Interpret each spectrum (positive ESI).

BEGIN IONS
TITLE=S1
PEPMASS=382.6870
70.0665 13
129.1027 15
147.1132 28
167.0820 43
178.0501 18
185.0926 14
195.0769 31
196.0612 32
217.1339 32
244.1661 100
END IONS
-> Small ions: 167.0820 C8H11N2O2+, 147.1132 C6H15N2O2+, 129.1027 C6H13N2O+. Observed at 2.4 min.

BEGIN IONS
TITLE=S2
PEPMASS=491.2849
70.0665 21
120.0813 11 C8H10N+
136.0761 48 C8H10NO+
199.1081 14 C9H15N2O3+
227.1028 16 C10H15N2O4+
229.1190 11 C10H17N2O4+
229.1552 100 C11H21N2O3+
230.1582 14
235.1445 16 C13H19N2O2+
344.1821 16 C15H26N3O6+
END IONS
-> C25H39N4O6+; most likely C25H38N4O6 as [M+H]+. No structure assigned. Estimated probability 0.80. Observed at 2.9 min.
Ranked candidates for C25H38N4O6 [M+H]+: tyrosyl-l-valyl-l-prolyl-l-leucine, CC(C)CC(NC(=O)C1CCCN1C(=O)C(NC(=O)C(N)Cc1ccc(O)cc1)C(C)C)C(=O)O: 0.10 | not listed: 0.90

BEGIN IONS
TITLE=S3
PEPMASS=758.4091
199.1081 9 C9H15N2O3+
217.1339 17 C13H17N2O+
227.1031 25 C10H15N2O4+
229.1553 9 C11H21N2O3+
245.1282 12 C12H15N5O+•
268.1662 10 C13H22N3O3+
344.1825 100 C15H26N3O6+
345.1855 17
588.3032 31 C29H42N5O8+
589.3062 11
END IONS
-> C37H56N7O10+; most likely C37H55N7O10 as [M+H]+. No structure assigned. Estimated probability 0.88. Observed at 3.2 min.
Ranked candidates for C37H55N7O10 [M+H]+: CC(NC(=O)C(N)C(C)C)C(=O)N1CCCC1C(=O)NC(Cc1ccccc1)C(=O)N1CCCC1C(=O)NC(CCC(=O)O)C(=O)NC(C(=O)O)C(C)C (in silico): 0.22 | not listed: 0.78

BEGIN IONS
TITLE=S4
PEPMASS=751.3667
166.0868 25 C9H12NO2+
197.1290 26 C10H17N2O2+
233.1291 31 C13H17N2O2+
261.1238 51 C14H17N2O3+
263.1395 77 C14H19N2O3+
326.1716 56 C15H24N3O5+
360.1923 28 C19H26N3O4+
489.2350 100 C24H33N4O7+
490.2384 28
751.3668 97 C38H51N6O10+ precursor
END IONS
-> Likely CC(C)C(NC(=O)C1CCCN1C(=O)C(N)Cc1ccc(O)cc1)C(=O)NC(CCC(=O)O)C(=O)N1CCCC1C(=O)NC(Cc1ccccc1)C(=O)O or a close isomer (C38H50N6O10, [M+H]+). Class: Carboxylic acids and derivatives. Estimated probability 0.78. Observed at 3.1 min.
Ranked candidates for C38H50N6O10 [M+H]+: CC(C)C(NC(=O)C1CCCN1C(=O)C(N)Cc1ccc(O)cc1)C(=O)NC(CCC(=O)O)C(=O)N1CCCC1C(=O)NC(Cc1ccccc1)C(=O)O: 0.78 | not listed: 0.22

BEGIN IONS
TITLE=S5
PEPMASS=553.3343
70.0664 5
126.0555 3
155.1180 4
195.1132 4 C10H15N2O2+
200.1400 24 C9H18N3O2+
228.1347 7 C10H18N3O3+
229.1553 79 C11H21N2O3+
230.1585 10
326.2079 100 C16H28N3O4+
327.2112 17
END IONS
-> [M+H]+ of C26H44N6O7; a weak lead is CCC(C)C(NC(=O)C(N)CC(N)=O)C(=O)N1CCCC1C(=O)N1CCCC1C(=O)NC(CC(C)C)C(=O)O or something close to it. Estimated probability 0.53. Observed at 3.0 min.
Ranked candidates for C26H44N6O7 [M+H]+: CCC(C)C(NC(=O)C(N)CC(N)=O)C(=O)N1CCCC1C(=O)N1CCCC1C(=O)NC(CC(C)C)C(=O)O: 0.30 | CCC(C)C(NC(=O)C1CCCN1C(=O)C1CCCN1C(=O)C(NC(=O)C(N)CC(N)=O)C(C)CC)C(=O)O (in silico): 0.10 | not listed: 0.60

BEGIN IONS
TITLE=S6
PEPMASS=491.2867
70.0665 24
72.0819 3
86.0975 11 C5H12N+
182.0815 5 C9H12NO3+
185.1653 15 C10H21N2O+
233.1294 3
263.1397 13 C14H19N2O3+
264.1432 3
279.1345 100 C14H19N2O4+
280.1377 18
END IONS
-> Tentative composition C25H39N4O6+. Estimated probability 0.61. Observed at 2.8 min.

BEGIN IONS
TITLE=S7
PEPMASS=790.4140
155.0818 11 C7H11N2O2+
229.1551 56 C11H21N2O3+
233.1289 15 C13H17N2O2+
261.1241 19 C14H17N2O3+
286.1765 27 C13H24N3O4+
383.2293 100
384.2329 21
408.1924 10 C23H26N3O4+
530.2975 16 C27H40N5O6+
790.4133 89 C41H56N7O9+ precursor
END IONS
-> Likely CCC(C)C(NC(=O)C1CCCN1C(=O)CNC(=O)C1CCCN1C(=O)C(Cc1ccccc1)NC(=O)C1CCCN1C(=O)C(N)Cc1ccc(O)cc1)C(=O)O or a close isomer (C41H55N7O9, [M+H]+). Estimated probability 0.73. Observed at 3.3 min.
Ranked candidates for C41H55N7O9 [M+H]+: CCC(C)C(NC(=O)C1CCCN1C(=O)CNC(=O)C1CCCN1C(=O)C(Cc1ccccc1)NC(=O)C1CCCN1C(=O)C(N)Cc1ccc(O)cc1)C(=O)O: 0.73 | not listed: 0.27

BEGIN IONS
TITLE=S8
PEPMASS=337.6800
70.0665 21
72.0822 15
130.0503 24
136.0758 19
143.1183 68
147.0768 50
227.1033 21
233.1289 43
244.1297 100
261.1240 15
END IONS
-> Small ions: 136.0758 C8H10NO+, 130.0503 C5H8NO3+. Observed at 2.6 min.

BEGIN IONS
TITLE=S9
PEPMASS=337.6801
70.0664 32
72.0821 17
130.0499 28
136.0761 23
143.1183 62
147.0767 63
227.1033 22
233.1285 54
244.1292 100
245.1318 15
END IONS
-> Small ions: 136.0761 C8H10NO+, 130.0499 C5H8NO3+. Observed at 2.6 min.

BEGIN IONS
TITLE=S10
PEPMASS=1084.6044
296.1969 10
360.1922 100 C19H26N3O4+
361.1949 23
395.2646 11
626.3514 16
707.4100 22
708.4083 11
725.4196 63
726.4225 25
1084.6039 21 C52H82N11O14+ precursor
END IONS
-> [M+H]+ of C52H81N11O14; a weak lead is CC(C)C(NC(=O)C(NC(=O)C1CCCN1C(=O)C(NC(=O)C(CCC(N)=O)NC(=O)C(N)C(C)O)C(C)O)C(C)C)C(=O)NC(C(=O)N1CCCC1C(=O)N1CCCC1C(=O)NC(Cc1ccccc1)C(=O)O)C(C)C or something close to it. Estimated probability 0.51. Observed at 3.3 min.
Ranked candidates for C52H81N11O14 [M+H]+: CC(C)C(NC(=O)C(NC(=O)C1CCCN1C(=O)C(NC(=O)C(CCC(N)=O)NC(=O)C(N)C(C)O)C(C)O)C(C)C)C(=O)NC(C(=O)N1CCCC1C(=O)N1CCCC1C(=O)NC(Cc1ccccc1)C(=O)O)C(C)C: 0.15 | not listed: 0.85

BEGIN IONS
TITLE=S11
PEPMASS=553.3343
183.1494 31 C10H19N2O+
211.1448 37 C11H19N2O2+
212.1033 37 C9H14N3O3+
229.1552 100 C11H21N2O3+
230.1139 23 C9H16N3O4+
231.0985 30 C9H15N2O5+
244.1294 65 C10H18N3O4+
245.1145 20
325.1866 19
553.3336 33 C26H45N6O7+ precursor
END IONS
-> C26H45N6O7+; most likely C26H44N6O7 as [M+H]+. No structure assigned. Estimated probability 0.71. Observed at 2.9 min.

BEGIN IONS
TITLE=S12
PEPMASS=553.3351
70.0664 6
136.0762 5 C8H10NO+
147.0770 21 C5H11N2O3+
183.1497 16 C10H19N2O+
211.1449 25 C11H19N2O2+
227.1032 6 C10H15N2O4+
244.1299 100 C10H18N3O4+
245.1158 21 C11H13N6O+
310.2135 4 C16H28N3O3+
553.3350 11 C26H45N6O7+ precursor
END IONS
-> [M+H]+ of C26H44N6O7; a weak lead is CC(C)CC(N)C(=O)N1CCCC1C(=O)NC(C(=O)N1CCCC1C(=O)NC(CCC(N)=O)C(=O)O)C(C)C or something close to it. Estimated probability 0.53. Observed at 2.7 min.
Ranked candidates for C26H44N6O7 [M+H]+: CC(C)CC(N)C(=O)N1CCCC1C(=O)NC(C(=O)N1CCCC1C(=O)NC(CCC(N)=O)C(=O)O)C(C)C: 0.53 | CCC(C)C(N)C(=O)N1CCCC1C(=O)NC(C(=O)N1CCCC1C(=O)NC(CCC(N)=O)C(=O)O)C(C)C (in silico): 0.07 | not listed: 0.40

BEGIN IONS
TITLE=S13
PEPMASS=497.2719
70.0664 15
86.0973 7 C5H12N+
127.0871 35 C6H11N2O+
129.1025 13 C6H13N2O+
133.0619 7 C4H9N2O3+
155.0820 49 C7H11N2O2+
213.0867 19
230.1140 100 C9H16N3O4+
231.1180 12
244.1656 16 C11H22N3O3+
END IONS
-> [M+H]+ of C22H36N6O7; a weak lead is CCC(C)C(NC(=O)C1CCCN1C(=O)CN)C(=O)N1CCCC1C(=O)NC(CC(N)=O)C(=O)O or something close to it. Estimated probability 0.51. Observed at 2.4 min.
Ranked candidates for C22H36N6O7 [M+H]+: CCC(C)C(NC(=O)C1CCCN1C(=O)CN)C(=O)N1CCCC1C(=O)NC(CC(N)=O)C(=O)O: 0.22 | CC(C)CC(NC(=O)C1CCCN1C(=O)CN)C(=O)N1CCCC1C(=O)NC(CC(N)=O)C(=O)O (in silico): 0.06 | not listed: 0.72

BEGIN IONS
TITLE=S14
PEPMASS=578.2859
185.0927 27 C8H13N2O3+
217.1228 33 C14H17O2+
229.1554 100 C11H21N2O3+
312.1927 26 C15H26N3O4+
331.1622 22 C13H23N4O6+
332.1290 24 C13H22N3O5S+
350.1392 19 C13H24N3O6S+
376.1906 30 C16H30N3O5S+
428.2155 25 C18H30N5O7+
514.2862 20
END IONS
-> C24H44N5O9S+; most likely C24H43N5O9S as [M+H]+. No structure assigned. Estimated probability 0.84. Observed at 2.5 min.

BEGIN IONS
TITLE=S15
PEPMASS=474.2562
70.0662 46 C4H8N+
86.0979 61
129.1027 72 C6H13N2O+
132.1027 47 C6H14NO2+
157.0980 48 C7H13N2O2+
197.1288 56 C10H17N2O2+
214.1197 48 C9H16N3O3+
217.0828 48 C8H13N2O5+
229.1560 100 C11H21N2O3+
243.1340 75 C11H19N2O4+
END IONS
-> Tentative composition C20H36N5O8+. Estimated probability 0.70. Observed at 2.4 min.

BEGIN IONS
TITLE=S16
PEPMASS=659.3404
70.0665 6
171.1131 4 C8H15N2O2+
217.1337 22 C13H17N2O+
245.1143 100 C10H17N2O5+
246.1173 11
268.1658 9 C13H22N3O3+
387.2388 4
392.1818 7
489.2352 15 C24H33N4O7+
490.2384 5
END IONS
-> Likely CC(NC(=O)C(N)C(C)C)C(=O)N1CCCC1C(=O)NC(Cc1ccccc1)C(=O)N1CCCC1C(=O)NC(CCC(=O)O)C(=O)O or a close isomer (C32H46N6O9, [M+H]+). Estimated probability 0.80. Observed at 2.9 min.
Ranked candidates for C32H46N6O9 [M+H]+: CC(NC(=O)C(N)C(C)C)C(=O)N1CCCC1C(=O)NC(Cc1ccccc1)C(=O)N1CCCC1C(=O)NC(CCC(=O)O)C(=O)O: 0.80 | not listed: 0.20

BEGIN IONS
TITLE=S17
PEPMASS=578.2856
185.0927 25 C8H13N2O3+
203.1030 14 C8H15N2O4+
229.1551 100 C11H21N2O3+
259.0753 16
268.1302 15 C12H18N3O4+
312.1922 23 C15H26N3O4+
332.1280 23 C13H22N3O5S+
350.1385 21 C13H24N3O6S+
376.1908 34 C16H30N3O5S+
514.2869 22 C23H40N5O8+
END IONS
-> C24H44N5O9S+; most likely C24H43N5O9S as [M+H]+. No structure assigned. Estimated probability 0.87. Observed at 2.4 min.

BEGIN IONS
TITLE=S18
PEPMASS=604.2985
136.0763 66 C8H10NO+
169.1343 60 C9H17N2O+
197.1291 69 C10H17N2O2+
227.1030 79 C10H15N2O4+
233.1288 63 C13H17N2O2+
261.1236 100 C14H17N2O3+
326.1717 81 C15H24N3O5+
360.1927 39 C19H26N3O4+
489.2357 72 C24H33N4O7+
604.2990 52 C29H42N5O9+ precursor
END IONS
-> Likely beta-casochemotide-1, CC(C)C(NC(=O)C1CCCN1C(=O)C(N)Cc1ccc(O)cc1)C(=O)NC(CCC(=O)O)C(=O)N1CCCC1C(=O)O or a close isomer (C29H41N5O9, [M+H]+). Estimated probability 0.72. Observed at 2.7 min.
Ranked candidates for C29H41N5O9 [M+H]+: beta-casochemotide-1, CC(C)C(NC(=O)C1CCCN1C(=O)C(N)Cc1ccc(O)cc1)C(=O)NC(CCC(=O)O)C(=O)N1CCCC1C(=O)O: 0.72 | not listed: 0.28

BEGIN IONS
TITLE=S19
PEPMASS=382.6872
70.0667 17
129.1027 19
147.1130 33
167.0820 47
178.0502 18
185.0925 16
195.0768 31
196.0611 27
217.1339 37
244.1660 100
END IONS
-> Small ions: 167.0820 C8H11N2O2+, 147.1130 C6H15N2O2+, 129.1027 C6H13N2O+. Observed at 2.5 min.

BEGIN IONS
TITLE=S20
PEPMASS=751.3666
166.0868 24 C9H12NO2+
197.1283 26 C10H17N2O2+
233.1289 32 C13H17N2O2+
261.1238 54 C14H17N2O3+
263.1396 78 C14H19N2O3+
326.1715 57 C15H24N3O5+
360.1923 28 C19H26N3O4+
489.2352 100 C24H33N4O7+
490.2377 26
751.3672 77 C38H51N6O10+ precursor
END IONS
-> Likely CC(C)C(NC(=O)C1CCCN1C(=O)C(N)Cc1ccc(O)cc1)C(=O)NC(CCC(=O)O)C(=O)N1CCCC1C(=O)NC(Cc1ccccc1)C(=O)O or a close isomer (C38H50N6O10, [M+H]+). Estimated probability 0.77. Observed at 3.1 min.
Ranked candidates for C38H50N6O10 [M+H]+: CC(C)C(NC(=O)C1CCCN1C(=O)C(N)Cc1ccc(O)cc1)C(=O)NC(CCC(=O)O)C(=O)N1CCCC1C(=O)NC(Cc1ccccc1)C(=O)O: 0.77 | not listed: 0.23

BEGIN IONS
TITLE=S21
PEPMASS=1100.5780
230.1138 13 C9H16N3O4+
337.2244 17
365.2187 31
594.3247 100
595.3282 33
609.3394 14
838.4460 36
839.4498 17
871.4718 18
1100.5782 92 C55H78N11O13+ precursor
END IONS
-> Ion formula C55H78N11O13+; adduct and structure open. Class: Carboxylic acids and derivatives. Estimated probability 0.98. Observed at 3.3 min.

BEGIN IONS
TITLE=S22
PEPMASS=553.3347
70.0665 9
120.0816 5 C8H10N+
136.0760 7 C8H10NO+
147.0770 19 C5H11N2O3+
183.1495 17 C10H19N2O+
211.1447 28 C11H19N2O2+
227.1035 7 C10H15N2O4+
244.1298 100 C10H18N3O4+
245.1154 30 C11H13N6O+
553.3351 11 C26H45N6O7+ precursor
END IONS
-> [M+H]+ of C26H44N6O7; a weak lead is CC(C)CC(N)C(=O)N1CCCC1C(=O)NC(C(=O)N1CCCC1C(=O)NC(CCC(N)=O)C(=O)O)C(C)C or something close to it. Estimated probability 0.58. Observed at 2.7 min.
Ranked candidates for C26H44N6O7 [M+H]+: CC(C)CC(N)C(=O)N1CCCC1C(=O)NC(C(=O)N1CCCC1C(=O)NC(CCC(N)=O)C(=O)O)C(C)C: 0.58 | CCC(C)C(N)C(=O)N1CCCC1C(=O)NC(C(=O)N1CCCC1C(=O)NC(CCC(N)=O)C(=O)O)C(C)C (in silico): 0.05 | not listed: 0.37

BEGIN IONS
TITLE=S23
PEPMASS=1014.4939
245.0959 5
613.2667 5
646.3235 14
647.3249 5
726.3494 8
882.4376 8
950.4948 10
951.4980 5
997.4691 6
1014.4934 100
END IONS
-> Precursor loses NH3 to 997.4691. Observed at 2.7 min.

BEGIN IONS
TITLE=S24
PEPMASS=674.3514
147.0769 12 C5H11N2O3+
227.1033 4
233.1287 13 C13H17N2O2+
244.1296 100 C10H18N3O4+
245.1324 12
261.1236 8 C14H17N2O3+
268.1657 5 C13H22N3O3+
407.1934 5 C19H27N4O6+
504.2460 17 C24H34N5O7+
505.2486 5
END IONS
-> [M+H]+ of C32H47N7O9; a weak lead is CC(N)C(=O)NC(C(=O)N1CCCC1C(=O)NC(Cc1ccc(O)cc1)C(=O)N1CCCC1C(=O)NC(CCC(N)=O)C(=O)O)C(C)C or something close to it. Estimated probability 0.51. Observed at 2.6 min.
Ranked candidates for C32H47N7O9 [M+H]+: CC(N)C(=O)NC(C(=O)N1CCCC1C(=O)NC(Cc1ccc(O)cc1)C(=O)N1CCCC1C(=O)NC(CCC(N)=O)C(=O)O)C(C)C: 0.51 | not listed: 0.49

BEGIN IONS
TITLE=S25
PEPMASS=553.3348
70.0663 4 C4H8N+
155.1180 4 C8H15N2O+
183.1133 4
195.1132 4
200.1399 27 C9H18N3O2+
228.1349 7 C10H18N3O3+
229.1551 75 C11H21N2O3+
230.1583 10
326.2080 100 C16H28N3O4+
327.2110 18
END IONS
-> [M+H]+ of C26H44N6O7; a weak lead is CCC(C)C(NC(=O)C(N)CC(N)=O)C(=O)N1CCCC1C(=O)N1CCCC1C(=O)NC(CC(C)C)C(=O)O or something close to it. Estimated probability 0.53. Observed at 3.0 min.
Ranked candidates for C26H44N6O7 [M+H]+: CCC(C)C(NC(=O)C(N)CC(N)=O)C(=O)N1CCCC1C(=O)N1CCCC1C(=O)NC(CC(C)C)C(=O)O: 0.30 | CCC(C)C(NC(=O)C1CCCN1C(=O)C1CCCN1C(=O)C(NC(=O)C(N)CC(N)=O)C(C)CC)C(=O)O (in silico): 0.10 | not listed: 0.60

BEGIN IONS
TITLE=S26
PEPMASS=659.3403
70.0663 6 C4H8N+
217.1337 22 C13H17N2O+
229.1552 6 C11H21N2O3+
244.1304 5 C10H18N3O4+
245.1141 100 C10H17N2O5+
246.1175 11
268.1656 10 C13H22N3O3+
392.1820 5 C19H26N3O6+
415.2339 4
489.2368 15 C24H33N4O7+
END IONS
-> [M+H]+ of C32H46N6O9; a weak lead is CC(NC(=O)C(N)C(C)C)C(=O)N1CCCC1C(=O)NC(Cc1ccccc1)C(=O)N1CCCC1C(=O)NC(CCC(=O)O)C(=O)O or something close to it. Estimated probability 0.52. Observed at 2.9 min.
Ranked candidates for C32H46N6O9 [M+H]+: CC(NC(=O)C(N)C(C)C)C(=O)N1CCCC1C(=O)NC(Cc1ccccc1)C(=O)N1CCCC1C(=O)NC(CCC(=O)O)C(=O)O: 0.39 | not listed: 0.61

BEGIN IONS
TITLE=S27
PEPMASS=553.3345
70.0663 6 C4H8N+
155.1182 5 C8H15N2O+
183.1133 4
195.1132 4 C10H15N2O2+
200.1398 28 C9H18N3O2+
228.1346 7 C10H18N3O3+
229.1551 81 C11H21N2O3+
230.1580 10
326.2080 100 C16H28N3O4+
327.2111 18
END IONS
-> [M+H]+ of C26H44N6O7; a weak lead is CCC(C)C(NC(=O)C(N)CC(N)=O)C(=O)N1CCCC1C(=O)N1CCCC1C(=O)NC(CC(C)C)C(=O)O or something close to it. Class: Polypeptides. Estimated probability 0.53. Observed at 3.0 min.
Ranked candidates for C26H44N6O7 [M+H]+: CCC(C)C(NC(=O)C(N)CC(N)=O)C(=O)N1CCCC1C(=O)N1CCCC1C(=O)NC(CC(C)C)C(=O)O: 0.30 | CCC(C)C(NC(=O)C1CCCN1C(=O)C1CCCN1C(=O)C(NC(=O)C(N)CC(N)=O)C(C)CC)C(=O)O (in silico): 0.10 | not listed: 0.60

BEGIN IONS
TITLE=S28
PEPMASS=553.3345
70.0664 5
126.0555 3
155.1183 4
195.1127 4 C10H15N2O2+
200.1399 23 C9H18N3O2+
228.1348 7 C10H18N3O3+
229.1551 74 C11H21N2O3+
230.1585 9
326.2080 100 C16H28N3O4+
327.2112 18
END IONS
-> [M+H]+ of C26H44N6O7; a weak lead is CCC(C)C(NC(=O)C(N)CC(N)=O)C(=O)N1CCCC1C(=O)N1CCCC1C(=O)NC(CC(C)C)C(=O)O or something close to it. Class: Polypeptides. Estimated probability 0.53. Observed at 3.1 min.
Ranked candidates for C26H44N6O7 [M+H]+: CCC(C)C(NC(=O)C(N)CC(N)=O)C(=O)N1CCCC1C(=O)N1CCCC1C(=O)NC(CC(C)C)C(=O)O: 0.30 | CCC(C)C(NC(=O)C1CCCN1C(=O)C1CCCN1C(=O)C(NC(=O)C(N)CC(N)=O)C(C)CC)C(=O)O (in silico): 0.10 | not listed: 0.60

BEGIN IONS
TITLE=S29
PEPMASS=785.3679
227.1031 11 C10H15N2O4+
324.1553 27
411.1880 9
437.2397 13
472.2396 10
552.2665 11
569.2930 100
570.2911 30
653.3142 10
785.3711 12 C33H53N8O14+ precursor
END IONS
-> Tentative composition C33H53N8O14+. Estimated probability 0.59. Observed at 2.6 min.

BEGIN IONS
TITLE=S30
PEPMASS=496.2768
70.0667 39
183.0768 18 C8H11N2O3+
183.1496 100 C10H19N2O+
211.1443 14 C11H19N2O2+
229.1545 13 C11H21N2O3+
238.1180 14
266.1139 99 C12H16N3O4+
267.1167 14
351.2038 80 C17H27N4O4+
352.2065 19
END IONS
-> C23H38N5O7+; most likely C23H37N5O7 as [M+H]+. No structure assigned. Estimated probability 0.80. Observed at 3.0 min.
Ranked candidates for C23H37N5O7 [M+H]+: CCC(C)C(NC(=O)C1CCCN1C(=O)CNC(=O)C1CCC(=O)N1)C(=O)NC(C(=O)O)C(C)C (in silico): 0.09 | CC(C)CC(NC(=O)C1CCCN1C(=O)CNC(=O)C1CCC(=O)N1)C(=O)NC(C(=O)O)C(C)C (in silico): 0.03 | not listed: 0.88

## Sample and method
Organism or sample type: Escherichia coli
Mass spectrometer: impact HD
Run details: extract: methanol-water (4:1); genotype: carries pCap05 vector with Akkermansia BGC; strain: BL21
Project: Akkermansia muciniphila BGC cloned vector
